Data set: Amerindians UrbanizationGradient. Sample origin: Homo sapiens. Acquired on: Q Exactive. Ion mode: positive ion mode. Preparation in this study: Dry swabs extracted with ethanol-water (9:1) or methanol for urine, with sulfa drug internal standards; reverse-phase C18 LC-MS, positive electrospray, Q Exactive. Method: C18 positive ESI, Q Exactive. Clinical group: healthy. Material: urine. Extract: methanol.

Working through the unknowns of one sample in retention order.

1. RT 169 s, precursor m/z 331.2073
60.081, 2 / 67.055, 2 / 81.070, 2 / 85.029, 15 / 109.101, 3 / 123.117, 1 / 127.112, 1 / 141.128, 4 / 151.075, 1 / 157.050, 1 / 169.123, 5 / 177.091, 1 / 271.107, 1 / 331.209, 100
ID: By mass alone: 169.123 C10H17O2+, 141.128 C9H17O+, 123.117 C9H15+, 109.101 C8H13+, 85.029 C4H5O2+, 81.070 C6H9+, 67.055 C5H7+, 60.081 C3H10N+.

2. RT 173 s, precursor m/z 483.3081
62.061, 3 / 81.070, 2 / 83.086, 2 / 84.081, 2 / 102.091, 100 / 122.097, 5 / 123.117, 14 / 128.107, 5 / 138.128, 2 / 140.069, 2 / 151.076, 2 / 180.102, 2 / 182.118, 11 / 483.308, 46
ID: Ranked ion formulas (unconfirmed): C25H43N2O7+, score 0.09. By mass alone: 123.117 C9H15+, 102.091 C5H12NO+.

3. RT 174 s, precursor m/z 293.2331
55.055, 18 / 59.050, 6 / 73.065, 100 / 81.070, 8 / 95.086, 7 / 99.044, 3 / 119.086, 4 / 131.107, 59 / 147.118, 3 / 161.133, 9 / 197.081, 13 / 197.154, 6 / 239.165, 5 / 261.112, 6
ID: Tentative composition C15H33O5+. Estimated probability 0.74.
Assigned peaks: 55.055 = C4H7+; 59.050 = C3H7O+; 73.065 = C4H9O+; 81.070 = C6H9+; 95.086 = C7H11+; 119.086 = C9H11+; 131.107 = C7H15O2+; 161.133 = C12H17+; 197.154 = C12H21O2+
Chance of each structure for C15H32O5 [M+H]+: 1-ethoxy-2-[2-[2-(2-methoxypropoxy)propoxy]propoxy]propane, CCOCC(C)OCC(C)OCC(C)OCC(C)OC 0.19; 2-[2-[2-(2-ethoxypropoxy)propoxy]propoxy]-1-methoxypropane, CCOC(C)COC(C)COC(C)COC(C)COC 0.06; other 0.75

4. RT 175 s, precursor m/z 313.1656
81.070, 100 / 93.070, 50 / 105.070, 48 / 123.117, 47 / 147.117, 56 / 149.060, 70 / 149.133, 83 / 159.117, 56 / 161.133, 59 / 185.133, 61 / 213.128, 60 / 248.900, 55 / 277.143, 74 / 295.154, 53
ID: Likely formula C16H24O6 ([M+H]+, ion C16H25O6+). Estimated probability 0.76.
Assigned peaks: 81.070 = C6H9+; 93.070 = C7H9+; 105.070 = C8H9+; 123.117 = C9H15+; 147.117 = C11H15+; 149.060 = C9H9O2+; 149.133 = C11H17+; 159.117 = C12H15+; 161.133 = C12H17+; 185.133 = C14H17+; 213.128 = C15H17O+; 277.143 = C16H21O4+; 295.154 = C16H23O5+

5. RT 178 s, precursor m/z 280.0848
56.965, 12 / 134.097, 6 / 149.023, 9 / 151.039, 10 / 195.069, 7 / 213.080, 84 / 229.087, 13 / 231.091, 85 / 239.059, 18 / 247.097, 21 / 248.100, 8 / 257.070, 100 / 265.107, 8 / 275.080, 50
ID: Likely metal adduct ion. Estimated probability 0.51.

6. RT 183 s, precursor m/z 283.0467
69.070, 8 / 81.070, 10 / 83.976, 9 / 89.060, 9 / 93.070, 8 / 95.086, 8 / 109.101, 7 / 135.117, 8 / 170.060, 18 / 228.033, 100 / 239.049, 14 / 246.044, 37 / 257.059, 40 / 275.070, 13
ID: By mass alone: 95.086 C7H11+, 93.070 C7H9+, 89.060 C4H9O2+, 81.070 C6H9+, 69.070 C5H9+.

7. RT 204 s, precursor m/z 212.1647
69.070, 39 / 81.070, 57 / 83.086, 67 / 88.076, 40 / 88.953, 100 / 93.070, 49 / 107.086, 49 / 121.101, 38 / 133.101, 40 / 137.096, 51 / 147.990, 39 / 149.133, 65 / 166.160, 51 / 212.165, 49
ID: The ion is C12H22NO2+. Estimated probability 0.98.
Assigned peaks: 69.070 = C5H9+; 81.070 = C6H9+; 83.086 = C6H11+; 88.076 = C4H10NO+; 93.070 = C7H9+; 107.086 = C8H11+; 121.101 = C9H13+; 133.101 = C10H13+; 137.096 = C9H13O+; 149.133 = C11H17+; 166.160 = C11H20N+; 212.165 = C12H22NO2+ precursor

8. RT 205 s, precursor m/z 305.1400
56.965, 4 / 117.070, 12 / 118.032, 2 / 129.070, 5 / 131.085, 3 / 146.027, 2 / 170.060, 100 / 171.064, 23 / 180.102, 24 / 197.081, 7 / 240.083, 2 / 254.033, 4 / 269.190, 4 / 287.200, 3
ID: By mass alone: 129.070 C10H9+, 117.070 C9H9+.

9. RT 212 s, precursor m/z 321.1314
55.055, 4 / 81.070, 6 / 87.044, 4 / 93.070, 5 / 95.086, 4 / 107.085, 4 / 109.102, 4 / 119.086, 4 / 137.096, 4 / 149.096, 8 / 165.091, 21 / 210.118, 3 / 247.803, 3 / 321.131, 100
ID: Tentative composition C15H22NaO6+. A better scan would help confirm this. Estimated probability 0.80.
Assigned peaks: 55.055 = C4H7+; 81.070 = C6H9+; 87.044 = C4H7O2+; 93.070 = C7H9+; 95.086 = C7H11+; 107.085 = C8H11+; 109.102 = C8H13+; 119.086 = C9H11+; 137.096 = C9H13O+; 149.096 = C10H13O+; 165.091 = C10H13O2+; 321.131 = C15H22NaO6+ precursor

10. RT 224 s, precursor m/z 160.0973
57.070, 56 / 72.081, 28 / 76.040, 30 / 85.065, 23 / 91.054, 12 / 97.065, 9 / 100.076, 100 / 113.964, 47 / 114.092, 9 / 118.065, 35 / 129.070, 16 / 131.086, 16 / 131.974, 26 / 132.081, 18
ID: Mass differences fit C2H4O2 to 100.076, C2H5NO2 to 85.065. By mass alone: 114.092 C6H12NO+, 97.065 C6H9O+, 76.040 C2H6NO2+, 72.081 C4H10N+, 57.070 C4H9+.

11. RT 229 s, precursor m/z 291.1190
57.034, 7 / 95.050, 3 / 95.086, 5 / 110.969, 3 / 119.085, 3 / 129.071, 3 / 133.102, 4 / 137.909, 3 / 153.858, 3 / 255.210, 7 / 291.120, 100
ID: Likely formula C14H20O5 ([M+Na]+, ion C14H20NaO5+). This ion alone may not settle the call. Estimated probability 0.73.
Assigned peaks: 57.034 = C3H5O+; 95.050 = C6H7O+; 95.086 = C7H11+; 110.969 = C2NaO4+; 119.085 = C9H11+; 129.071 = C10H9+; 133.102 = C10H13+; 291.120 = C14H20NaO5+ precursor

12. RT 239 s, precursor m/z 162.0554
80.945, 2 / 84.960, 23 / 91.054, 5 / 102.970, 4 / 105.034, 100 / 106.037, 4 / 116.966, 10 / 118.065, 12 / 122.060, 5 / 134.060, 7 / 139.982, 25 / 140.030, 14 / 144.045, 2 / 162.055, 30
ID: Tentative composition C9H8NO2+. Estimated probability 0.90.
Assigned peaks: 91.054 = C7H7+; 105.034 = C7H5O+; 118.065 = C8H8N+; 134.060 = C8H8NO+; 162.055 = C9H8NO2+ precursor
Chance of each structure: Hippuric acid, O=C(O)CNC(=O)c1ccccc1 as [M+H-H2O]+ 0.30; 2-phenyloxazol-5(4H)-one, O=C1CN=C(c2ccccc2)O1 as [M+H]+ 0.03; other 0.67

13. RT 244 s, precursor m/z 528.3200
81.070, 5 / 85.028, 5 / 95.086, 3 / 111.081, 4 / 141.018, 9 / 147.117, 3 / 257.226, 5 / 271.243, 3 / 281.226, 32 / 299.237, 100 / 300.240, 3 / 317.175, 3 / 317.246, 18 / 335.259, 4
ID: Tentatively 17alpha-hydroxypregnanolone glucuronide, CC(=O)C1(O)CCC2C3CCC4CC(OC5OC(C(=O)O)C(O)C(O)C5O)CCC4(C)C3CCC21C or a related isomer (C27H42O9, [M+NH4]+). Likely class: Steroids and steroid derivatives. Estimated probability 0.50.
Assigned peaks: 81.070 = C6H9+; 85.028 = C4H5O2+; 111.081 = C7H11O+; 141.018 = C6H5O4+; 257.226 = C19H29+; 281.226 = C21H29+; 299.237 = C21H31O+; 317.246 = C21H33O2+
Chance of each structure for C27H42O9 [M+NH4]+: 17alpha-hydroxypregnanolone glucuronide, CC(=O)C1(O)CCC2C3CCC4CC(OC5OC(C(=O)O)C(O)C(O)C5O)CCC4(C)C3CCC21C 0.41; CC12CCC(OC3OC(C(=O)O)C(O)C(O)C3O)CC1CCC1C2CCC2(C)C(C(=O)CO)CCC12 0.03; CC12CCC(O)CC1CCC1C2CCC2(C)C(C(=O)COC3OC(C(=O)O)C(O)C(O)C3O)CCC12 0.03; other 0.53

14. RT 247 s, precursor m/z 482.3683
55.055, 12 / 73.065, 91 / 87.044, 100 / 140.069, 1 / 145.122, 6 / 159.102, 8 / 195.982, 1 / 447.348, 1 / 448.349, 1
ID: Tentative composition C24H52NO8+. This ion alone may not settle the call. Estimated probability 0.53.
Assigned peaks: 55.055 = C4H7+; 73.065 = C4H9O+; 87.044 = C4H7O2+; 145.122 = C8H17O2+; 159.102 = C8H15O3+

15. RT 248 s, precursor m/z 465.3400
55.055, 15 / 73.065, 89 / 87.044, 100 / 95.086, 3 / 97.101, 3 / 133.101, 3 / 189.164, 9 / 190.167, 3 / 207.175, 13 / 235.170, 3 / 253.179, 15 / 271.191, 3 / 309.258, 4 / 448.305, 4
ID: Ranked ion formulas (unconfirmed): C24H49O8+, score 0.13. By mass alone: 87.044 C4H7O2+, 73.065 C4H9O+, 55.055 C4H7+.

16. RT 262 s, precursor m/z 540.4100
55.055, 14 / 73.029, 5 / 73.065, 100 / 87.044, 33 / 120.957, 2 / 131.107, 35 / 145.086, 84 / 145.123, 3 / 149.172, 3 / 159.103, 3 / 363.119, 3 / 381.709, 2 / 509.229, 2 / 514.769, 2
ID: Tentative composition C27H58NO9+. This ion alone may not settle the call. Estimated probability 0.50.
Assigned peaks: 55.055 = C4H7+; 73.029 = C3H5O2+; 73.065 = C4H9O+; 87.044 = C4H7O2+; 131.107 = C7H15O2+; 145.086 = C7H13O3+

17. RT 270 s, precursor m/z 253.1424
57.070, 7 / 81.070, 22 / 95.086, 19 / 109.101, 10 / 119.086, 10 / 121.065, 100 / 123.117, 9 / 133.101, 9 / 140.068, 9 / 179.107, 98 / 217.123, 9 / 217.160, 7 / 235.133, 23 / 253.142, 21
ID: Likely formula C14H20O4 ([M+H]+, ion C14H21O4+). A better scan would help confirm this. Estimated probability 0.78.
Assigned peaks: 57.070 = C4H9+; 81.070 = C6H9+; 95.086 = C7H11+; 109.101 = C8H13+; 119.086 = C9H11+; 121.065 = C8H9O+; 123.117 = C9H15+; 133.101 = C10H13+; 179.107 = C11H15O2+; 217.123 = C14H17O2+; 235.133 = C14H19O3+; 253.142 = C14H21O4+ precursor
Chance of each structure for C14H20O4 [M+H]+: COC(=O)CCc1oc(CCCC(C)=O)cc1C (in silico) 0.10; other 0.90

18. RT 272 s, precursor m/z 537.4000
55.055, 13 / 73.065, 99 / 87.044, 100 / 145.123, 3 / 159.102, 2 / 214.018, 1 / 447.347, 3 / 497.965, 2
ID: Ranked ion formulas (unconfirmed): C28H57O9+, score 0.86. Top candidate: [M+H]+ of C28H56O9. Assuming C28H57O9+: peaks explained: 87.044 C4H7O2+, 73.065 C4H9O+, 55.055 C4H7+.

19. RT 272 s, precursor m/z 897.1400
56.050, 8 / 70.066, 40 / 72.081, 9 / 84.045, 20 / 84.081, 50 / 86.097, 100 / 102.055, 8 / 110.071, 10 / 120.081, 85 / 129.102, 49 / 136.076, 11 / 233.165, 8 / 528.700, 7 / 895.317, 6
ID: By mass alone: 136.076 C8H10NO+, 120.081 C8H10N+, 110.071 C5H8N3+, 102.055 C4H8NO2+, 86.097 C5H12N+, 84.081 C5H10N+, 84.045 C4H6NO+, 72.081 C4H10N+, 70.066 C4H8N+, 56.050 C3H6N+.

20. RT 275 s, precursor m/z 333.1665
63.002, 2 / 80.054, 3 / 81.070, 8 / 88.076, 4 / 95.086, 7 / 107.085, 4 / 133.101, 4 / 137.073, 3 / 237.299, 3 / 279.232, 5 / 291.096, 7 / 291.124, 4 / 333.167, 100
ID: Tentative composition C17H26NaO5+. A better scan would help confirm this.

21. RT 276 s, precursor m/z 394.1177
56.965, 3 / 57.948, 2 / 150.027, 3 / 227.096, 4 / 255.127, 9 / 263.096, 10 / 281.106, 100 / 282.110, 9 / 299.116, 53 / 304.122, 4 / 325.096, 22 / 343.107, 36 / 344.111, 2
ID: Ranked ion formulas (unconfirmed): C15H24NO9S+, score 0.14.

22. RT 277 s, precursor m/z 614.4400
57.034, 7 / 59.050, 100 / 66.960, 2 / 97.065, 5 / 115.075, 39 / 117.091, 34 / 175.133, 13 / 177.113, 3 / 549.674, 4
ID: Ranked ion formulas (unconfirmed): C30H65NO9P+, score 0.39; C37H60NO6+, score 0.30. By mass alone: 59.050 C3H7O+, 57.034 C3H5O+.

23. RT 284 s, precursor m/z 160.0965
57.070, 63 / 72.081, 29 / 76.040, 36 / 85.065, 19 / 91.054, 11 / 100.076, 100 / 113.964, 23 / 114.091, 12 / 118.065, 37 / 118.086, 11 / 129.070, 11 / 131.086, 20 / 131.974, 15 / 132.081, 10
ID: Mass differences fit C2H2O to 118.086, CH2O2 to 114.091, C2H4O2 to 100.076, C2H5NO2 to 85.065. By mass alone: 118.086 C5H12NO2+, 85.065 C5H9O+, 76.040 C2H6NO2+, 72.081 C4H10N+, 57.070 C4H9+.

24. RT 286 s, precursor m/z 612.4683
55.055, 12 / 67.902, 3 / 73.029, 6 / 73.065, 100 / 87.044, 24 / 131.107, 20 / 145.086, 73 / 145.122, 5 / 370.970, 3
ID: Ranked ion formulas (unconfirmed): C31H66NO10+, score 0.49. By mass alone: 131.107 C7H15O2+, 87.044 C4H7O2+, 73.065 C4H9O+, 73.029 C3H5O2+, 55.055 C4H7+.

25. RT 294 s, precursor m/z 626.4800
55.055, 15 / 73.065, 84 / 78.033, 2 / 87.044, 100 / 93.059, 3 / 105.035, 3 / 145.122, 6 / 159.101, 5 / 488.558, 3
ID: Ranked ion formulas (unconfirmed): C39H64NO5+, score 0.34. By mass alone: 87.044 C4H7O2+, 73.065 C4H9O+, 55.055 C4H7+.

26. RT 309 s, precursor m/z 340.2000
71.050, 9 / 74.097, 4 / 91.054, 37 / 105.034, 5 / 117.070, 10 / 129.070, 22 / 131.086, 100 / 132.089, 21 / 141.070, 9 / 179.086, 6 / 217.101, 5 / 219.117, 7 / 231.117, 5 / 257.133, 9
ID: Ranked ion formulas (unconfirmed): C20H26N3O2+, score 0.10. By mass alone: 141.070 C11H9+, 131.086 C10H11+, 129.070 C10H9+, 117.070 C9H9+, 91.054 C7H7+, 71.050 C4H7O+.

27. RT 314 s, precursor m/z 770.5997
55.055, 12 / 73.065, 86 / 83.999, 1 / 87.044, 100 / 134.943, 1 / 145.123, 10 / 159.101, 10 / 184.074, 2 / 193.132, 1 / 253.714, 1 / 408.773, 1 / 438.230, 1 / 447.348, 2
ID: By mass alone: 145.123 C8H17O2+, 87.044 C4H7O2+, 73.065 C4H9O+, 55.055 C4H7+.

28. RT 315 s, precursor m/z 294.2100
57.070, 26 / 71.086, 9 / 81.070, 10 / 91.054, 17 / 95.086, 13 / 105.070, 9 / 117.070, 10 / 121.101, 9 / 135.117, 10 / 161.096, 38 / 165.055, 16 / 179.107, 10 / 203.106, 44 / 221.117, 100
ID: By mass alone: 91.054 C7H7+, 81.070 C6H9+, 71.086 C5H11+, 57.070 C4H9+.

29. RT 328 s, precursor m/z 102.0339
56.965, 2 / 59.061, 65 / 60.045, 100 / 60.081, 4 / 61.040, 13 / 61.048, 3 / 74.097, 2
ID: Unknown.
